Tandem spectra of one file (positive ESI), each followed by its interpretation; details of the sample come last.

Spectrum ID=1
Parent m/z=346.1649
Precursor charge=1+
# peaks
50.9488	6%
60.0448	100% C2H6NO+
68.9904	7%
107.0852	6% C8H11+
121.0651	7% C8H9O+
168.0820	7%
256.1330	14% C16H18NO2+ (C3H6O3 lost)
268.1328	11% C17H18NO2+ (C2H6O3 lost)
286.1442	11% C17H20NO3+ (C2H4O2 lost)
346.1635	13% precursor
$$$$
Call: Best ion formula, uncertain: C19H24NO5+. Retention time: 3.8 min.

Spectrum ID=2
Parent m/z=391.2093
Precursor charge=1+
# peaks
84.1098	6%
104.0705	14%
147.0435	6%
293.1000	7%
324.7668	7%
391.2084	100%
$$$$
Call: Best ion formula, uncertain: C20H32NaO6+. Retention time: 3.8 min.

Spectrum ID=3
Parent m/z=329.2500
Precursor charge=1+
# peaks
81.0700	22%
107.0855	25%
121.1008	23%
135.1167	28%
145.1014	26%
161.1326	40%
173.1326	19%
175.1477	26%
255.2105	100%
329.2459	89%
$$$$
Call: Low-mass fragments fit 121.1008 C9H13+, 107.0855 C8H11+, 81.0700 C6H9+. Retention time: 4.5 min.

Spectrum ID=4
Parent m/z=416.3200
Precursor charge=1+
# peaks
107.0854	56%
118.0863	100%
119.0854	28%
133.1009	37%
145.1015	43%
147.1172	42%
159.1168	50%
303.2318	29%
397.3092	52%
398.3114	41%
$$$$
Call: Low-mass fragments fit 159.1168 C12H15+, 147.1172 C11H15+, 145.1015 C11H13+, 133.1009 C10H13+, 119.0854 C9H11+, 118.0863 C5H12NO2+, 107.0854 C8H11+. Retention time: 5.3 min.

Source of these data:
Organism or sample type: Rattus
MS platform: Q Exactive
Preparation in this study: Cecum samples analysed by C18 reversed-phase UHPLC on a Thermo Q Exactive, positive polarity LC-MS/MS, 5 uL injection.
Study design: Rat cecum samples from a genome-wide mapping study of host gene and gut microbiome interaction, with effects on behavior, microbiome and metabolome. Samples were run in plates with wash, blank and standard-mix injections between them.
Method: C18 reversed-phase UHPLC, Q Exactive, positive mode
Material: cecum
Title: SEED - Rat Cecum
Tags: SEED, CMI, rat, cecum
MassIVE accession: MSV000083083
